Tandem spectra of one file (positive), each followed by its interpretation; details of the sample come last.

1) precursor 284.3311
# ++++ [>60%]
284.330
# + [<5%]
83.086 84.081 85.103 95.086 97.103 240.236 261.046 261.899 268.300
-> Best ion formula, uncertain: C19H42N+. This spectrum alone may not be enough to confirm it. It comes off at 6.2 min.

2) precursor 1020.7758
# ++++ [>60%]
115.112 [C7H15O+] 173.154 [C10H21O2+]
# +++ [25-60%]
117.091 [C6H13O2+]
# ++ [5-25%]
89.060 [C4H9O2+] 101.096 [C6H13O+] 133.086 174.157 175.133 [C9H19O3+] 231.195 [C13H27O3+] 447.346 [C28H47O4+]
-> Best ion formula, uncertain: C52H110NO17+. It comes off at 6.2 min.
Chance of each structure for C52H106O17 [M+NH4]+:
- CCCCOCC(C)OCC(C)OCC(C)OCC(C)OCC(C)OCC(C)OCC(C)OCC(C)OCC(C)OCC(C)OCC(C)OCC(C)OCC(C)OCC(C)OCC(C)OCC(C)O, p=31%
- other, p=69%

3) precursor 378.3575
# ++++ [>60%]
89.060 151.096 [C6H15O4+]
# +++ [25-60%]
133.086
# ++ [5-25%]
85.102 [C6H13+] 90.063 107.071 [C4H11O3+] 152.100 361.331 [C21H45O4+ (loss of NH3)]
# + [<5%]
95.086 [C7H11+] 97.102 [C7H13+]
-> Tentatively 2-[2-(2-pentadecoxyethoxy)ethoxy]ethanol, CCCCCCCCCCCCCCCOCCOCCOCCO or a related isomer (C21H44O4, [M+NH4]+). Class: Organooxygen compounds. It comes off at 6.2 min.
Chance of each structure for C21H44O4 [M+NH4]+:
- 2-[2-(2-pentadecoxyethoxy)ethoxy]ethanol, CCCCCCCCCCCCCCCOCCOCCOCCO, p=65%
- other, p=35%

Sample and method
Source: Homo sapiens
Acquired on: Q Exactive
Preparation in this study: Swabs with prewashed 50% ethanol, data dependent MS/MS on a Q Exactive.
Run details: extract: 50% ethanol swab; material: skin or object surface swab
Study: MS Group 4 Person 4.1 through 4.4
MassIVE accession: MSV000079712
